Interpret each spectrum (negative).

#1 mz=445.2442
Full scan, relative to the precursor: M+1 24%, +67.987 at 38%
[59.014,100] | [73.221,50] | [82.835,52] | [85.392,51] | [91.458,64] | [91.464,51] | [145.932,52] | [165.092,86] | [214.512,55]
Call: Best ion formula, uncertain: C22H37O9-. Much of the strong signal is not assigned to this ion. Elutes at 7.6 min. CE 60.

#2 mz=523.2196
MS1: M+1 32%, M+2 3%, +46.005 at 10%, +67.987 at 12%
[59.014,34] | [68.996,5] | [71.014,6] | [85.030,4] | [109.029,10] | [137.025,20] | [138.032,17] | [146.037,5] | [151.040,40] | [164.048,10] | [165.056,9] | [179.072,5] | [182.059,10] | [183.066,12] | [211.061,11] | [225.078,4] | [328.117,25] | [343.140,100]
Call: Best ion formula, uncertain: C26H35O11-. This scan alone may not settle the call. Elutes at 7.0 min. CE 60.
Peak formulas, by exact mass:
  59.014 = C2H3O2-
  71.014 = C3H3O2-
  109.029 = C6H5O2-
  137.025 = C7H5O3-
  138.032 = C7H6O3-•
  151.040 = C8H7O3-
  164.048 = C9H8O3-•
  165.056 = C9H9O3-
  179.072 = C10H11O3-
  183.066 = C9H11O4-
  211.061 = C10H11O5-
  225.078 = C11H13O5-
  328.117 = C15H20O8-•
  343.140 = C16H23O8-

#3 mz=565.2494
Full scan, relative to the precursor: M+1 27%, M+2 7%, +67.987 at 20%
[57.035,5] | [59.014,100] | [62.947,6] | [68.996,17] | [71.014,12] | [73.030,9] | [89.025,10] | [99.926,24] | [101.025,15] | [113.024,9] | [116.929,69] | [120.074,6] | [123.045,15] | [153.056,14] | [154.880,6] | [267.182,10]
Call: Best ion formula, uncertain: C25H41O14-. Elutes at 7.3 min. CE 60.
Peak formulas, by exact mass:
  57.035 = C3H5O-
  59.014 = C2H3O2-
  71.014 = C3H3O2-
  73.030 = C3H5O2-
  89.025 = C3H5O3-
  101.025 = C4H5O3-
  113.024 = C5H5O3-
  123.045 = C7H7O2-
  153.056 = C8H9O3-
  267.182 = C12H27O6-

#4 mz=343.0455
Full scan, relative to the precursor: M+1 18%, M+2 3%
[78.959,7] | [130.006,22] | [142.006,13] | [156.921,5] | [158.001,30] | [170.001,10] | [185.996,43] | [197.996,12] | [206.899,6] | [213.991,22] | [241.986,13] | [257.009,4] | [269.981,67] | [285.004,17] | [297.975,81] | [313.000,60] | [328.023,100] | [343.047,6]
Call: [M-H]- of C17H12O8; best candidate, uncertain: COc1cc2c(=O)oc3c(OC)c(O)cc4c(=O)oc(c1OC)c2c34. Elutes at 7.7 min. CE 60.
Ranked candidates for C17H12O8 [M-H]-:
  0.56 COc1cc2c(=O)oc3c(OC)c(O)cc4c(=O)oc(c1OC)c2c34
  0.06 COc1cc2oc(=O)c3c(OC)c(O)cc4oc(=O)c(c1OC)c2c43
  0.05 COc1c(OC)c2oc(=O)c3cc(O)c(O)c4oc(=O)c(c1C)c2c43
  0.03 COc1cc2c(=O)oc3c(OC)c(OC)cc4c(=O)oc(c1O)c2c34
  0.30 not listed

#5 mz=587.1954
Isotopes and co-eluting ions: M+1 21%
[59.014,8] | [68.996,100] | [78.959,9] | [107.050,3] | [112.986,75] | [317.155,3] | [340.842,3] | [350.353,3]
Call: Best ion formula, uncertain: C24H36NaO15-. Another ion of the same compound would help confirm this. Elutes at 7.1 min. CE 60.
Peak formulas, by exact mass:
  59.014 = C2H3O2-
  68.996 = CH2NaO2-
  112.986 = C2H2NaO4-

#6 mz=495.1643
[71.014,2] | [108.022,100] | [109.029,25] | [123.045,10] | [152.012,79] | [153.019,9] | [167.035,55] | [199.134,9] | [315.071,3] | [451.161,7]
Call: By mass alone: 123.045 C7H7O2-, 109.029 C6H5O2-. The spectrum may be mixed. Elutes at 7.0 min. CE 60.

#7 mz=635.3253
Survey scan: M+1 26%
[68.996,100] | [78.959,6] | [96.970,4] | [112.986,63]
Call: Best ion formula, uncertain: C28H52NaO14-. Another ion of the same compound would help confirm this. Elutes at 7.2 min. CE 60.
Peak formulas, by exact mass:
  68.996 = CH2NaO2-
  112.986 = C2H2NaO4-

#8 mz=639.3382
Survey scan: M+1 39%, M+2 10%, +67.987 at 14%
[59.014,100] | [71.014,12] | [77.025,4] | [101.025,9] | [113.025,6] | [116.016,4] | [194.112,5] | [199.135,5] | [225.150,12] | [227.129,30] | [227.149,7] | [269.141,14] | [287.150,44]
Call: Best ion formula, uncertain: C33H51O12-. Elutes at 8.1 min. CE 60.
Peak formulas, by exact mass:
  59.014 = C2H3O2-
  71.014 = C3H3O2-
  77.025 = C2H5O3-
  101.025 = C4H5O3-
  113.025 = C5H5O3-
  199.135 = C11H19O3-
  225.150 = C13H21O3-
  227.129 = C12H19O4-
  287.150 = C14H23O6-

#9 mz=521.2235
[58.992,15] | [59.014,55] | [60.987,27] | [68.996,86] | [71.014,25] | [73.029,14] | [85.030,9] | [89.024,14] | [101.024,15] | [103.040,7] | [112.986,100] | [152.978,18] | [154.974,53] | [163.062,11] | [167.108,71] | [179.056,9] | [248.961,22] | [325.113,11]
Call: Ion C23H37O13-, likely [M+HCOO]- of C22H36O11; structure open. Much of the strong signal is not assigned to this ion. The spectrum may be mixed. Elutes at 7.6 min. CE 60.

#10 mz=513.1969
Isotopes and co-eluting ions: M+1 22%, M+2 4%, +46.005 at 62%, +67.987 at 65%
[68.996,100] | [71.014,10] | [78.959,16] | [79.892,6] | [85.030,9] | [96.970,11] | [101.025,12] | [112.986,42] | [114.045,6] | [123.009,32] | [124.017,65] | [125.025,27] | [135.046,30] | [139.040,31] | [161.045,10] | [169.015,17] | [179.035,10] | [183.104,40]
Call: Best ion formula, uncertain: C24H33O12-. Elutes at 6.7 min. CE 60.
Peak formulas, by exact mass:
  71.014 = C3H3O2-
  85.030 = C4H5O2-
  101.025 = C4H5O3-
  124.017 = C6H4O3-•
  125.025 = C6H5O3-
  135.046 = C8H7O2-
  139.040 = C7H7O3-
  161.045 = C6H9O5-
  169.015 = C7H5O5-
  179.035 = C9H7O4-
  183.104 = C10H15O3-

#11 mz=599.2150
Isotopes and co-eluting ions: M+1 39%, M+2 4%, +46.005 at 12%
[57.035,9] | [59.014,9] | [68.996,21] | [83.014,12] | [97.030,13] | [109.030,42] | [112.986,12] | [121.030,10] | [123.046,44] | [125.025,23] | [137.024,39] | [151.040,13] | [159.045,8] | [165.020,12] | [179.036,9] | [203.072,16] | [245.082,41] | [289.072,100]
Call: By mass alone: 151.040 C8H7O3-, 125.025 C6H5O3-, 123.046 C7H7O2-, 109.030 C6H5O2-, 97.030 C5H5O2-, 83.014 C4H3O2-, 59.014 C2H3O2-, 57.035 C3H5O-. Elutes at 7.4 min. CE 60.

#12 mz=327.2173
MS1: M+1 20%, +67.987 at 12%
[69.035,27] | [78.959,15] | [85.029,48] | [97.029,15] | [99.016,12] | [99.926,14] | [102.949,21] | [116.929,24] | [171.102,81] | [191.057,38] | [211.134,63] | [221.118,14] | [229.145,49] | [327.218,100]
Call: Tentatively the lipid FA 18:2;O3 (C18H32O5, [M-H]-). Elutes at 8.0 min. CE 60.
Peak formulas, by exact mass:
  69.035 = C4H5O-
  85.029 = C4H5O2-
  97.029 = C5H5O2-
  171.102 = C9H15O3-
  211.134 = C12H19O3-
  229.145 = C12H21O4- (C6H10O lost)
  327.218 = precursor

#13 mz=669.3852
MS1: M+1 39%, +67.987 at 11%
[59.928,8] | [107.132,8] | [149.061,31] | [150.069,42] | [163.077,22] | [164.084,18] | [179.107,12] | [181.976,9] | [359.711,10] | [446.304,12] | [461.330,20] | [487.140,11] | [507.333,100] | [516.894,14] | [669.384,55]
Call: Best ion formula, uncertain: C35H57O12-. Elutes at 8.2 min. CE 60.
Peak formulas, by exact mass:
  149.061 = C9H9O2-
  150.069 = C9H10O2-•
  163.077 = C10H11O2-
  164.084 = C10H12O2-•
  179.107 = C11H15O2-
  446.304 = C27H42O5-•
  507.333 = C29H47O7-
  669.384 = precursor

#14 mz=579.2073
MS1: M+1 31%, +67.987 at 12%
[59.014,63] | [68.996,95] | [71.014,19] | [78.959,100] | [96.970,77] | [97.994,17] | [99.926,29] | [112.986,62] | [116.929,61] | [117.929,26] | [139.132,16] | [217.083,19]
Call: By mass alone: 71.014 C3H3O2-, 59.014 C2H3O2-. Elutes at 6.9 min. CE 60.

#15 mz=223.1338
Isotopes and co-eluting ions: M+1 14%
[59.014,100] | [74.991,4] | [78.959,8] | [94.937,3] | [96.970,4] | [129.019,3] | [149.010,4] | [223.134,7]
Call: Ion C13H19O3-, likely [M-H]- of C13H20O3; structure open. Elutes at 7.1 min. CE 60.
Peak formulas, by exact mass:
  59.014 = C2H3O2-
  223.134 = precursor

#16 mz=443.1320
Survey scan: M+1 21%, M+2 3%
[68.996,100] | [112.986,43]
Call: Ion C21H22F3O7-, likely [M+CF3COO]- of C19H22O5; structure open. Another ion of the same compound would help confirm this. Elutes at 7.0 min. CE 60.
Peak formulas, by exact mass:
  68.996 = CF3-
  112.986 = C2F3O2-

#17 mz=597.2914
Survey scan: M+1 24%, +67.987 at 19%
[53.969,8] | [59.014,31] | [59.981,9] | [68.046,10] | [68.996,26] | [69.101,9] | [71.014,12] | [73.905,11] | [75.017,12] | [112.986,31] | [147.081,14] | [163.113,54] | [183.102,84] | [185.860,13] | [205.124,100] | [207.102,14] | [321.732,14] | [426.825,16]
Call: Best ion formula, uncertain: C30H45O12-. Another ion of the same compound would help confirm this. Elutes at 7.8 min. CE 60.
Peak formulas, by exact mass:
  59.014 = C2H3O2-
  71.014 = C3H3O2-
  147.081 = C10H11O-
  163.113 = C11H15O-
  183.102 = C10H15O3-
  205.124 = C13H17O2-

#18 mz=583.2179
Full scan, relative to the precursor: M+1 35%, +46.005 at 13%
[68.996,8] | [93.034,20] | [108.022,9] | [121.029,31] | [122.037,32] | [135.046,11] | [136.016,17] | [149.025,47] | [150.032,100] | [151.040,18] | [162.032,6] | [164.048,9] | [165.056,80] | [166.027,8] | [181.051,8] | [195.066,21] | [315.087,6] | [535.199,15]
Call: Ion C31H35O11-, likely [M-H]- of C31H36O11; structure open. Likely class: Furanoid lignans. Elutes at 6.9 min. CE 60.
Peak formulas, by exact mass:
  93.034 = C6H5O-
  121.029 = C7H5O2-
  122.037 = C7H6O2-•
  135.046 = C8H7O2-
  136.016 = C7H4O3-•
  149.025 = C8H5O3-
  150.032 = C8H6O3-•
  151.040 = C8H7O3-
  165.056 = C9H9O3-
  181.051 = C9H9O4-
  195.066 = C10H11O4-
  315.087 = C17H15O6-
  535.199 = C30H31O9- (CH4O2 lost)
Ranked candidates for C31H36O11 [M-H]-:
  0.08 Hedyotol C, COc1cc(C(O)C(CO)Oc2c(OC)cc(C3OCC4C(c5ccc(O)c(OC)c5)OCC34)cc2OC)ccc1O
  0.04 Ficusesquilignan A, COc1cc(C(O)C(CO)Oc2ccc(C3OCC4C(c5cc(OC)c(O)c(OC)c5)OCC34)cc2OC)ccc1O
  0.88 not listed

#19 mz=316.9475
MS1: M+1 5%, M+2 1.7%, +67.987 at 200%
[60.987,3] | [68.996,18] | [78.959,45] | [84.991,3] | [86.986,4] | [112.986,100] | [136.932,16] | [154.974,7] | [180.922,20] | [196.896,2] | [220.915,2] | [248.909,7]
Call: Likely inorganic or metal-containing ion. Elutes at 8.2 min. CE 60.

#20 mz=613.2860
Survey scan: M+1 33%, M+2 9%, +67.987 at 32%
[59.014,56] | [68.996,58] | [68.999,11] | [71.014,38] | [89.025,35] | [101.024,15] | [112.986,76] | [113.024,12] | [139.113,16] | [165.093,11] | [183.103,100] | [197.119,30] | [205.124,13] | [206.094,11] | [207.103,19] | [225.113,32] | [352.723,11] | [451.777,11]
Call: Best ion formula, uncertain: C30H45O13-. Elutes at 7.2 min. CE 60.
Peak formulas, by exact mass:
  59.014 = C2H3O2-
  68.999 = C3HO2-
  71.014 = C3H3O2-
  89.025 = C3H5O3-
  101.024 = C4H5O3-
  113.024 = C5H5O3-
  139.113 = C9H15O-
  165.093 = C10H13O2-
  183.103 = C10H15O3-
  197.119 = C11H17O3-
  205.124 = C13H17O2-
  206.094 = C12H14O3-•
  207.103 = C12H15O3-
  225.113 = C12H17O4-

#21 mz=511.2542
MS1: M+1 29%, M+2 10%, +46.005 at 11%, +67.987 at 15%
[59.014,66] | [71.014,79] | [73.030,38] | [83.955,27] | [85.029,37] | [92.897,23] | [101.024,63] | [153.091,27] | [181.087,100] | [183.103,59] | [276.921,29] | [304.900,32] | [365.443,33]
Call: Best ion formula, uncertain: C26H39O10-. Elutes at 8.1 min. CE 60.
Peak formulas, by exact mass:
  59.014 = C2H3O2-
  71.014 = C3H3O2-
  73.030 = C3H5O2-
  85.029 = C4H5O2-
  101.024 = C4H5O3-
  153.091 = C9H13O2-
  181.087 = C10H13O3-
  183.103 = C10H15O3-

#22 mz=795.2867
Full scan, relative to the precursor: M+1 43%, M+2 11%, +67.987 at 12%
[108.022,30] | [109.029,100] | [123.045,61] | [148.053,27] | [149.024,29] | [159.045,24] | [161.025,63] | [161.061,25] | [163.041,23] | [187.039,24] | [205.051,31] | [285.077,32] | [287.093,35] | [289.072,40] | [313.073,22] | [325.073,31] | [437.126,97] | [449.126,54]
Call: By mass alone: 123.045 C7H7O2-, 109.029 C6H5O2-. Elutes at 7.3 min. CE 60.

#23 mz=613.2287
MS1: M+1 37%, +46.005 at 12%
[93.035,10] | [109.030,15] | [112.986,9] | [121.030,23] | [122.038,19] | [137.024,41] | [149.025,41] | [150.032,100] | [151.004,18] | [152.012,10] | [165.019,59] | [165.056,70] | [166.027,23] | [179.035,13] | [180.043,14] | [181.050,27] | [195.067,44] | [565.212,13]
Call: Tentatively buddlenol C, COc1cc(C(O)C(CO)Oc2c(OC)cc(C3OCC4C(c5cc(OC)c(O)c(OC)c5)OCC34)cc2OC)ccc1O or a related isomer (C32H38O12, [M-H]-). Likely class: Furanoid lignans. Elutes at 6.9 min. CE 60.
Peak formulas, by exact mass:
  93.035 = C6H5O-
  109.030 = C6H5O2-
  121.030 = C7H5O2-
  122.038 = C7H6O2-•
  137.024 = C7H5O3-
  149.025 = C8H5O3-
  150.032 = C8H6O3-•
  152.012 = C7H4O4-•
  165.019 = C8H5O4-
  165.056 = C9H9O3-
  166.027 = C8H6O4-•
  179.035 = C9H7O4-
  180.043 = C9H8O4-•
  181.050 = C9H9O4-
  195.067 = C10H11O4-
Ranked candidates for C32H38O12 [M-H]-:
  0.38 buddlenol C, COc1cc(C(O)C(CO)Oc2c(OC)cc(C3OCC4C(c5cc(OC)c(O)c(OC)c5)OCC34)cc2OC)ccc1O
  0.03 COc1cc(OC(CO)C(O)c2cc(OC)c(O)c(OC)c2)ccc1C1OCC2C(c3cc(OC)c(O)c(OC)c3)OCC12
  0.59 not listed

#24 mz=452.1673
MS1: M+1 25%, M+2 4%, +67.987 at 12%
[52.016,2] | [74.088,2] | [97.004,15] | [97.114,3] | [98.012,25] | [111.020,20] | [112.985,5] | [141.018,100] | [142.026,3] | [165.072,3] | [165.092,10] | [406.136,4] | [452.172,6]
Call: Ranked ion formulas (unconfirmed): C20H26N3O9- (score 0.87, explains 73%). The first would be C20H27N3O9 as [M-H]-. If C20H26N3O9-: peaks explained: 165.092 C10H13O2-, 111.020 C4H3N2O2-, 97.004 C3HN2O2-. Elutes at 7.2 min. CE 60.

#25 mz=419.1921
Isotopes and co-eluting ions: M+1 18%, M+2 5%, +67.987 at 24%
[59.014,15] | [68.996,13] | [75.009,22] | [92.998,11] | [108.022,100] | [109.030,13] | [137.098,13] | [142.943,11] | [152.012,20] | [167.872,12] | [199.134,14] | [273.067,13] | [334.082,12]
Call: By mass alone: 109.030 C6H5O2-, 75.009 C2H3O3-, 59.014 C2H3O2-. Elutes at 6.9 min. CE 60.

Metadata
Source: Quercus ilex
Instrument: Thermo Q Exactive Orbitrap
Run details: time: day 12; treatment: combined stress (P. cinnamomi inoculation plus drought); method: negative mode; material: leaf; chromatography: Reversed phase; ACQUITY UPLC BEH C18 (100 x 2.1mm,1.7um)
Study: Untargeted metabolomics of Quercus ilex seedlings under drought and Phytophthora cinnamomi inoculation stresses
